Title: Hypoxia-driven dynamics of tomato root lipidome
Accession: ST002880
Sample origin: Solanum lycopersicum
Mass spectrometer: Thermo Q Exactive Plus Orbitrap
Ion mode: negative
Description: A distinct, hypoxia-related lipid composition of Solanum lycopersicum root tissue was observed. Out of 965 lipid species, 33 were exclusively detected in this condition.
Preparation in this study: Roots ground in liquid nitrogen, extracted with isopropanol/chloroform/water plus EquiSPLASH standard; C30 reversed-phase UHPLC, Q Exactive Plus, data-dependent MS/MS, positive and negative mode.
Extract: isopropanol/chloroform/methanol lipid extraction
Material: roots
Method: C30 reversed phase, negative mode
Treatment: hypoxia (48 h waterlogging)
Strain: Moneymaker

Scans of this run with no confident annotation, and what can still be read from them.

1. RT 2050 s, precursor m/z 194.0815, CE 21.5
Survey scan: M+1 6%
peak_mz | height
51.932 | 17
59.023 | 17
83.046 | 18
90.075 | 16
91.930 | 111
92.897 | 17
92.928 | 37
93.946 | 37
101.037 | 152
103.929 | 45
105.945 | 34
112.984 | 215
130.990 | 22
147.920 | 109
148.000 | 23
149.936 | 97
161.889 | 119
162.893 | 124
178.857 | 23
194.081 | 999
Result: Likely inorganic or metal-containing ion. A better scan would help confirm this. Confidence 0.78.

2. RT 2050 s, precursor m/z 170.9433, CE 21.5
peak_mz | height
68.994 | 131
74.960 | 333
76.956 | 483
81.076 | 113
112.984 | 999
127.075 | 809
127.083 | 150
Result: Likely inorganic or metal-containing ion. Confidence 0.80. The spectrum may be mixed.

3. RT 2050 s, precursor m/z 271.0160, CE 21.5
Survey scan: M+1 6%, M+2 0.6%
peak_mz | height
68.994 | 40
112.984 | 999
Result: Likely inorganic or metal-containing ion. Confidence 0.80.

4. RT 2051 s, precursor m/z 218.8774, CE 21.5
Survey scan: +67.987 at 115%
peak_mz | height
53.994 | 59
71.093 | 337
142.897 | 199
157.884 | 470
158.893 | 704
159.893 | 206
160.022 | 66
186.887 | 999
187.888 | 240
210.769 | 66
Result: Likely inorganic or metal-containing ion. Confidence 0.80.

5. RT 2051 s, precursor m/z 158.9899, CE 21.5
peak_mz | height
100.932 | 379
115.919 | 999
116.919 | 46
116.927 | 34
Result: Likely inorganic or metal-containing ion. Confidence 0.80. The spectrum may be mixed.

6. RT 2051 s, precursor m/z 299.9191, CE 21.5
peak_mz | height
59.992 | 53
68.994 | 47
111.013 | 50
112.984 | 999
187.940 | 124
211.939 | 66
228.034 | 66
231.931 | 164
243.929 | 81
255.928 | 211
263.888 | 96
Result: Likely inorganic or metal-containing ion. Confidence 0.80. The spectrum may be mixed.

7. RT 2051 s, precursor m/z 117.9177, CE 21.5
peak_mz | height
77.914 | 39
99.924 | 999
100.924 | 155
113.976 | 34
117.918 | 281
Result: Likely inorganic or metal-containing ion. A better scan would help confirm this. Confidence 0.78. The spectrum may be mixed.

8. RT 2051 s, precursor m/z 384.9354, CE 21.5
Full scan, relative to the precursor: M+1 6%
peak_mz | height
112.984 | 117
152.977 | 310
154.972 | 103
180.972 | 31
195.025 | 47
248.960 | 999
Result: Likely inorganic or metal-containing ion. Confidence 0.80.

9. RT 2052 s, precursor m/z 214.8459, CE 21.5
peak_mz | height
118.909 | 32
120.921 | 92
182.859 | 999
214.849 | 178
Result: Likely inorganic or metal-containing ion. A better scan would help confirm this. Confidence 0.78. The spectrum may be mixed.

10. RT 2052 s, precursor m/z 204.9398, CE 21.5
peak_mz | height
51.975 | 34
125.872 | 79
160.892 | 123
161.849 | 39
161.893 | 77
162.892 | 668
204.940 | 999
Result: Likely inorganic or metal-containing ion. A better scan would help confirm this. Confidence 0.78.

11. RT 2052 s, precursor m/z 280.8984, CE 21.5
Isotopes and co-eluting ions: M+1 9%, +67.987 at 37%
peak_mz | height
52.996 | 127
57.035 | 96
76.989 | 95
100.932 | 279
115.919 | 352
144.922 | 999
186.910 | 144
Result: Likely inorganic or metal-containing ion. Confidence 0.80.

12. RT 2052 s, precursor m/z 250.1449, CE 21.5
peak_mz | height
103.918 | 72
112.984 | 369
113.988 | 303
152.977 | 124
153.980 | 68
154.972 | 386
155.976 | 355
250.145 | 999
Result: Likely inorganic or metal-containing ion. Confidence 0.80. The spectrum may be mixed.

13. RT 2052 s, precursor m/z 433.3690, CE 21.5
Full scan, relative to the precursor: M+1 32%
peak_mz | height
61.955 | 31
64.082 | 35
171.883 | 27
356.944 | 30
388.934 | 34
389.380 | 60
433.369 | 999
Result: Best ion formula, uncertain: C28H49O3-.

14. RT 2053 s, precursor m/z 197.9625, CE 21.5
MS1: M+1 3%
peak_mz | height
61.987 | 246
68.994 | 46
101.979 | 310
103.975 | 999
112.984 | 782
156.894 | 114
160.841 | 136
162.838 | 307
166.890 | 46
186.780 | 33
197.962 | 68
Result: Likely inorganic or metal-containing ion. Confidence 0.80.

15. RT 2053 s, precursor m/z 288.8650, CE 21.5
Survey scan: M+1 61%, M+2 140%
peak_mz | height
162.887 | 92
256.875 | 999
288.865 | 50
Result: Likely inorganic or metal-containing ion. Confidence 0.65.

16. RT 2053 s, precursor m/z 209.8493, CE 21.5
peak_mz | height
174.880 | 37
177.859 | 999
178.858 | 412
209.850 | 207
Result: Likely inorganic or metal-containing ion. Confidence 0.80.

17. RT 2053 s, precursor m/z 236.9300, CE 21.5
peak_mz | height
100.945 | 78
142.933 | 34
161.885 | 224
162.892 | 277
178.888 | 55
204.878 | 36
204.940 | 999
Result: Likely inorganic or metal-containing ion. Confidence 0.80.

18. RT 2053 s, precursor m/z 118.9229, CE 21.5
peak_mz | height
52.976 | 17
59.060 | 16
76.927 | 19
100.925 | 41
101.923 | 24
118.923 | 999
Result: Likely inorganic or metal-containing ion. Confidence 0.65. The spectrum may be mixed.

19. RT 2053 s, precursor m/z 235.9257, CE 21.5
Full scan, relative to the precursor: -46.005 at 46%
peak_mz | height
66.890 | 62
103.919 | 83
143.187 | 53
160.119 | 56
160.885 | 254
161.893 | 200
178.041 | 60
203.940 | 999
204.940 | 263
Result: Likely inorganic or metal-containing ion. Confidence 0.80.
